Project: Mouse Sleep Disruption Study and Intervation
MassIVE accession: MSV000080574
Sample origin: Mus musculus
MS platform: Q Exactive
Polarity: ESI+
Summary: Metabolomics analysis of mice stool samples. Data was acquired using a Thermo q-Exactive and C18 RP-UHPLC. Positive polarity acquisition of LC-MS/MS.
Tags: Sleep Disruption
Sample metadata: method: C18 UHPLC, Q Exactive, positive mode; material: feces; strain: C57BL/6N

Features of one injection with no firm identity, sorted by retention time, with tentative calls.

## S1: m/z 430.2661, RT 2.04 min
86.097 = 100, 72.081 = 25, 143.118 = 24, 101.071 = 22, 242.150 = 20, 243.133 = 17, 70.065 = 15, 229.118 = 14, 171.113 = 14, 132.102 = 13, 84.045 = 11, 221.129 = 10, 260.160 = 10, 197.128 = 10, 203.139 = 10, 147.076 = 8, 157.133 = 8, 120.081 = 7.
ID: Best ion formula, uncertain: C19H36N5O6+. (p = 0.56)

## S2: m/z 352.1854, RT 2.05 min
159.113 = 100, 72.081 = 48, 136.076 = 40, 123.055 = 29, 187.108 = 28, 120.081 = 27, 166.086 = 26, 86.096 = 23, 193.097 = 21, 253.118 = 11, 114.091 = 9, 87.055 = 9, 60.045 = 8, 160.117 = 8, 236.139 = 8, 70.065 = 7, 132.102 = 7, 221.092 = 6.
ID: Tentatively Val-Ser-Phe, CC(C)C(N)C(=O)NC(CO)C(=O)NC(Cc1ccccc1)C(=O)O or a related isomer (C17H25N3O5, [M+H]+). Likely class: Polypeptides. (p = 0.69).
Structure candidates for C17H25N3O5 [M+H]+, most likely first: Val-Ser-Phe, CC(C)C(N)C(=O)NC(CO)C(=O)NC(Cc1ccccc1)C(=O)O 0.69; Ser-Val-Phe, CC(C)C(NC(=O)C(N)CO)C(=O)NC(Cc1ccccc1)C(=O)O 0.04; something else 0.27

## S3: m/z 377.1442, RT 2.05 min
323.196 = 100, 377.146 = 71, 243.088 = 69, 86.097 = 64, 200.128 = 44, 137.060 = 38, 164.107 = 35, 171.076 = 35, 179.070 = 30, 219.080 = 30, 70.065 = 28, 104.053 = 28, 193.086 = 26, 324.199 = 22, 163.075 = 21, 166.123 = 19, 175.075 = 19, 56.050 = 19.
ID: Best ion formula, uncertain: C17H21N4O6+. Likely class: Pteridines and derivatives. (p = 0.74)

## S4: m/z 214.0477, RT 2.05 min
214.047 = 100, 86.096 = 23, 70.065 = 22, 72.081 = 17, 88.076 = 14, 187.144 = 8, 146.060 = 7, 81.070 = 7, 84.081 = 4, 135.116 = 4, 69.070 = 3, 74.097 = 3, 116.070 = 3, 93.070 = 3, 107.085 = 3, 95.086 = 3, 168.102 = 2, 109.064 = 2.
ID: Best ion formula, uncertain: C10H9NNaO3+.

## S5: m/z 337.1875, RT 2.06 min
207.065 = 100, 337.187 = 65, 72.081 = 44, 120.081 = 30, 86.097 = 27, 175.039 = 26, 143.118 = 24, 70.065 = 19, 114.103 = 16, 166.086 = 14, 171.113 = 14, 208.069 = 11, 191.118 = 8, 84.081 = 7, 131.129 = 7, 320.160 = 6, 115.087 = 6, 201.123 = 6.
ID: [M+H]+ of C16H24N4O4; probably Sinapoylagmatine, COc1cc(C=CC(=O)NCCCCN=C(N)N)cc(OC)c1O or a near isomer. (p = 0.86).
Structure candidates for C16H24N4O4 [M+H]+, most likely first: Sinapoylagmatine, COc1cc(C=CC(=O)NCCCCN=C(N)N)cc(OC)c1O 0.32; something else 0.68

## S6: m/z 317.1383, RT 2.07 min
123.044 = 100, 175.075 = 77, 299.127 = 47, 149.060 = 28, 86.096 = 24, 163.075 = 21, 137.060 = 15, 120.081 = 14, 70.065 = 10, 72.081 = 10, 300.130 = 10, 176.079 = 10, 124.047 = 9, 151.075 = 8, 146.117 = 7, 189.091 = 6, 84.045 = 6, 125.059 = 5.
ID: Neutral losses: H2O to 299.127. Fragments with one fitting formula: 120.081 C8H10N+, 86.096 C5H12N+, 84.045 C4H6NO+, 72.081 C4H10N+, 70.065 C4H8N+. Tentative formulas, best first: C12H22N4O4P+ (93% of fragment height).

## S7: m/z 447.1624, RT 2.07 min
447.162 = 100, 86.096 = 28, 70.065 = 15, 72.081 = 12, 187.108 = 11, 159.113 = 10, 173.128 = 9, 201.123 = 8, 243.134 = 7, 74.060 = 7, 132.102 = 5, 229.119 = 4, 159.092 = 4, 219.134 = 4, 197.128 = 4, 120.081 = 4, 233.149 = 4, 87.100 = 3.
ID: Fragments with one fitting formula: 120.081 C8H10N+, 86.096 C5H12N+, 74.060 C3H8NO+, 72.081 C4H10N+, 70.065 C4H8N+. Tentative formulas, best first: C18H27N2O11+ (96% of fragment height).

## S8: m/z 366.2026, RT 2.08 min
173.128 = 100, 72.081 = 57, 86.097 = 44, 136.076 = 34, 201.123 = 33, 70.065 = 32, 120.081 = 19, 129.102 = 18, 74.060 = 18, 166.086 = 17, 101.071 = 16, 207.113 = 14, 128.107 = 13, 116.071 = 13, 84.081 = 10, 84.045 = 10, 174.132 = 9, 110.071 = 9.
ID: Tentatively Thr-Val-Phe, CC(C)C(NC(=O)C(N)C(C)O)C(=O)NC(Cc1ccccc1)C(=O)O or a related isomer (C18H27N3O5, [M+H]+). Likely class: Polypeptides. (p = 0.59).
Structure candidates for C18H27N3O5 [M+H]+, most likely first: Thr-Val-Phe, CC(C)C(NC(=O)C(N)C(C)O)C(=O)NC(Cc1ccccc1)C(=O)O 0.59; Val-Thr-Phe, CC(C)C(N)C(=O)NC(C(=O)NC(Cc1ccccc1)C(=O)O)C(C)O 0.03; something else 0.38

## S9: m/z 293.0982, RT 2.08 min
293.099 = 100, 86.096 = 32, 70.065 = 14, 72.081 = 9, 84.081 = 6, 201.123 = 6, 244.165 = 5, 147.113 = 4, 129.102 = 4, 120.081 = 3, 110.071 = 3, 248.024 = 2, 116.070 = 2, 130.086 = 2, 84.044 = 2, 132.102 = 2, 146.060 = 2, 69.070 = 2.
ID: Fragments with one fitting formula: 116.070 C5H10NO2+, 86.096 C5H12N+, 84.081 C5H10N+, 84.044 C4H6NO+, 72.081 C4H10N+, 70.065 C4H8N+, 69.070 C5H9+. Tentative formulas, best first: C10H17N2O8+ (81% of fragment height); C11H21N2O3S2+ (81% of fragment height).

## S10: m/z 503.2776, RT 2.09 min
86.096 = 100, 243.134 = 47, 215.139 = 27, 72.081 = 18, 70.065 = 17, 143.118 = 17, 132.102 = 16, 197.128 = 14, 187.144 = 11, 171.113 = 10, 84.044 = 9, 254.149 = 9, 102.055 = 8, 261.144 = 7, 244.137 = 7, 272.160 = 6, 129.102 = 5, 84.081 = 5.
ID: Fragments with one fitting formula: 102.055 C4H8NO2+, 86.096 C5H12N+, 84.044 C4H6NO+, 72.081 C4H10N+, 70.065 C4H8N+. Tentative formulas, best first: C24H43N2O7S+ (97% of fragment height).

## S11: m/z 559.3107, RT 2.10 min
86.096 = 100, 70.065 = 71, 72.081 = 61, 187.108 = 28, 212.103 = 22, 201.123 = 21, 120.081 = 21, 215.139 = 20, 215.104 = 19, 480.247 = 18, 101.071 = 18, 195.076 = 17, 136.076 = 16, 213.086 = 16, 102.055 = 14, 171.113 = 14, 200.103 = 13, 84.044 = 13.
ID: Best ion formula, uncertain: C24H43N6O9+. This scan alone may not settle the call. (p = 0.68)

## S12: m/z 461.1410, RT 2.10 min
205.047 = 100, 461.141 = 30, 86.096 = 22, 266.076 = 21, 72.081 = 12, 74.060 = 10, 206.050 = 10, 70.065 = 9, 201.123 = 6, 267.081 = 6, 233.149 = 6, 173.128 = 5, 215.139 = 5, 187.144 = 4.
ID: Fragments with one fitting formula: 86.096 C5H12N+, 74.060 C3H8NO+, 72.081 C4H10N+, 70.065 C4H8N+.

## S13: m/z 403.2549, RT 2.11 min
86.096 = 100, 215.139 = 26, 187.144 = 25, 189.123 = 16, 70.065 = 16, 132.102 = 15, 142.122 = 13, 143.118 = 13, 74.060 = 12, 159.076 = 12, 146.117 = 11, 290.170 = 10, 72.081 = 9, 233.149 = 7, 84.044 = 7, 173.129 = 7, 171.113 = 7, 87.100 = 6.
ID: C18H35N4O6+; most likely C18H34N4O6 as [M+H]+. No structure assigned. This scan alone may not settle the call. (p = 0.92)

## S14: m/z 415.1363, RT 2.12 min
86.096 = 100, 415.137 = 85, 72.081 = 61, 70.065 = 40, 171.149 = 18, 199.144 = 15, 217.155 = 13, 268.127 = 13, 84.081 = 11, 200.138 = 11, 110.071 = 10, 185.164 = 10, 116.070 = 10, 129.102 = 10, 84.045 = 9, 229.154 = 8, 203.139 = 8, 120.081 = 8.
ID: Fragments with one fitting formula: 120.081 C8H10N+, 116.070 C5H10NO2+, 86.096 C5H12N+, 84.081 C5H10N+, 84.045 C4H6NO+, 72.081 C4H10N+, 70.065 C4H8N+.

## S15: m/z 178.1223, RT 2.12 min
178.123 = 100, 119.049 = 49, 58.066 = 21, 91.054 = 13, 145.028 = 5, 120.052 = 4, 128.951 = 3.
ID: Neutral losses: C3H9N to 119.049. [M]+ of C11H16NO, probably trimethyl(phenacyl)azanium, C[N+](C)(C)CC(=O)c1ccccc1. This scan alone may not settle the call. (p = 0.72).
Structure candidates for C11H16NO [M]+, most likely first: trimethyl(phenacyl)azanium, C[N+](C)(C)CC(=O)c1ccccc1 0.72; something else 0.28

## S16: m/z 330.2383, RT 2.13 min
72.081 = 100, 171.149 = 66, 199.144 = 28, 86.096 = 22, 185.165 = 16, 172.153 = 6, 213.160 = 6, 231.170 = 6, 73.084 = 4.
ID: C16H32N3O4+; most likely C16H31N3O4 as [M+H]+. No structure assigned. (p = 0.99).
Structure candidates for C16H31N3O4 [M+H]+, most likely first: Val-Val-Leu, CC(C)CC(NC(=O)C(NC(=O)C(N)C(C)C)C(C)C)C(=O)O 0.29; Val-Val-Ile, CCC(C)C(NC(=O)C(NC(=O)C(N)C(C)C)C(C)C)C(=O)O 0.18; something else 0.53

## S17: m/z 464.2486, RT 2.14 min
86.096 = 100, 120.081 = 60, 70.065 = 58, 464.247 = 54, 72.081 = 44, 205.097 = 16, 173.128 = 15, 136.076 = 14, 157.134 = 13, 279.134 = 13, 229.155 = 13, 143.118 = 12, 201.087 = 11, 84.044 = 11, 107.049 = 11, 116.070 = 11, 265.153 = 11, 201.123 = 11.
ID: C20H35N5NaO6+; most likely C20H35N5O6 as [M+Na]+. No structure assigned. Another ion of the same compound would help confirm this. (p = 0.81)

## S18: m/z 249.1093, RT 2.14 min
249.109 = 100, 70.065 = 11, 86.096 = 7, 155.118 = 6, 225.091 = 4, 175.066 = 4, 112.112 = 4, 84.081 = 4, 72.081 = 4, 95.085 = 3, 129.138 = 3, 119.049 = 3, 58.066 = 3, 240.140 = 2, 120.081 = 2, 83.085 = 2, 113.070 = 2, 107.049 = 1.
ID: Fragments with one fitting formula: 129.138 C7H17N2+, 112.112 C7H14N+, 95.085 C7H11+, 86.096 C5H12N+, 84.081 C5H10N+, 72.081 C4H10N+, 70.065 C4H8N+, 58.066 C3H8N+.

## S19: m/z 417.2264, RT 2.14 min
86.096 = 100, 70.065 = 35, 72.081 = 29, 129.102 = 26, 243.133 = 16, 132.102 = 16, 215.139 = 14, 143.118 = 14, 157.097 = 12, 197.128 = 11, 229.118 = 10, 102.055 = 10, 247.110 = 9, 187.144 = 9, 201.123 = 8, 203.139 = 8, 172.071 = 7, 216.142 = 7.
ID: Fragments with one fitting formula: 102.055 C4H8NO2+, 86.096 C5H12N+, 72.081 C4H10N+, 70.065 C4H8N+.

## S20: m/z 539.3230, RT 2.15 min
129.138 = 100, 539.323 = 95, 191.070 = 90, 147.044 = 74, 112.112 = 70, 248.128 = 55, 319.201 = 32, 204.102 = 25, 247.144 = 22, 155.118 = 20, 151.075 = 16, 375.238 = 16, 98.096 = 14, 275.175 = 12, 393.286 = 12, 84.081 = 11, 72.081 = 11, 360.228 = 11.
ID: C30H43N4O5+; most likely C30H42N4O5 as [M+H]+. No structure assigned. (p = 0.81).
Structure candidates for C30H42N4O5 [M+H]+, most likely first: COc1ccc(C=CC(=O)N2CCCCNCCCNC(c3ccc(O)cc3)CC(=O)NCCC2)cc1OC (in silico) 0.11; something else 0.89

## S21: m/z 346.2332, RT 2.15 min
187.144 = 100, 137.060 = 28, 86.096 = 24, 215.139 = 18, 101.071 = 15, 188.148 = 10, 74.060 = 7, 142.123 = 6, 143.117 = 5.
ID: Tentatively Thr-Leu-Ile, CCC(C)C(NC(=O)C(CC(C)C)NC(=O)C(N)C(C)O)C(=O)O or a related isomer (C16H31N3O5, [M+H]+). (p = 0.52).
Structure candidates for C16H31N3O5 [M+H]+, most likely first: Thr-Ile-Ile, CCC(C)C(NC(=O)C(NC(=O)C(N)C(C)O)C(C)CC)C(=O)O 0.18; Thr-Leu-Ile, CCC(C)C(NC(=O)C(CC(C)C)NC(=O)C(N)C(C)O)C(=O)O 0.05; Thr-Ile-Leu, CCC(C)C(NC(=O)C(N)C(C)O)C(=O)NC(CC(C)C)C(=O)O 0.04; something else 0.73

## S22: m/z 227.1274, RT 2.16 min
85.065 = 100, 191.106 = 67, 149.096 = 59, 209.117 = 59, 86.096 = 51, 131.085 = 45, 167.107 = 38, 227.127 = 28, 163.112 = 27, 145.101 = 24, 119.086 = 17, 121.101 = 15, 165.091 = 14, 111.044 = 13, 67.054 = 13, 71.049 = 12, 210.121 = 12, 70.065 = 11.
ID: Neutral losses: H2O to 209.117, 2 H2O to 191.106, C2H4O2 to 167.107, CH2O2 + H2O to 163.112. Fragments with one fitting formula: 121.101 C9H13+, 119.086 C9H11+, 86.096 C5H12N+, 70.065 C4H8N+, 67.054 C5H7+.

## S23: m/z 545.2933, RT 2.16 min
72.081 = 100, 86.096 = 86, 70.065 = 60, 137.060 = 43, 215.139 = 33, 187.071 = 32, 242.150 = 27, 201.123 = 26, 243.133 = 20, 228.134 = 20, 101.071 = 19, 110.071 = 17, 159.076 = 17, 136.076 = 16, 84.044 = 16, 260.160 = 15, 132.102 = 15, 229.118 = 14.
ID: C23H41N6O9+; most likely C23H40N6O9 as [M+H]+. No structure assigned. This scan alone may not settle the call. (p = 0.82)

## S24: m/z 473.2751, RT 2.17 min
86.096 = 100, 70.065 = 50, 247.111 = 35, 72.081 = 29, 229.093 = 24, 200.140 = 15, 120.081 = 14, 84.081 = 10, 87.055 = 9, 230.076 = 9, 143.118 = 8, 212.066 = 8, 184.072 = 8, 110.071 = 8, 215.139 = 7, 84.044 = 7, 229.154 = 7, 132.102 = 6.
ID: Fragments with one fitting formula: 120.081 C8H10N+, 87.055 C3H7N2O+, 86.096 C5H12N+, 84.081 C5H10N+, 84.044 C4H6NO+, 72.081 C4H10N+, 70.065 C4H8N+.

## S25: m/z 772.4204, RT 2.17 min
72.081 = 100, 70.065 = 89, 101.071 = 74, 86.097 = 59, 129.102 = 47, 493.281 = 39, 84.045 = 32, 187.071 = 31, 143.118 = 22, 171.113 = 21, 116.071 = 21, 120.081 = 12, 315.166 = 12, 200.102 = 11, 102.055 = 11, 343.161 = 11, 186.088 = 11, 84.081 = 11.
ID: Fragments with one fitting formula: 143.118 C7H15N2O+, 120.081 C8H10N+, 116.071 C5H10NO2+, 101.071 C4H9N2O+, 86.097 C5H12N+, 84.045 C4H6NO+, 72.081 C4H10N+, 70.065 C4H8N+.
